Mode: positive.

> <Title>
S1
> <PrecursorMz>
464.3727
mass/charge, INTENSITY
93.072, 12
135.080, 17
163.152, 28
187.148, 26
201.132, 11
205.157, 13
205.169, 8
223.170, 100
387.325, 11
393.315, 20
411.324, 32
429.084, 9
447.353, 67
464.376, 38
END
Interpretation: Composition C28H50NO4+; not identified further. This scan alone may not settle the call. (p = 0.93). Elutes at 1.8 min.

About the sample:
Species named by the depositors: Homo sapiens/Rattus norvegicus
Run details: method: QTOF positive mode
Study: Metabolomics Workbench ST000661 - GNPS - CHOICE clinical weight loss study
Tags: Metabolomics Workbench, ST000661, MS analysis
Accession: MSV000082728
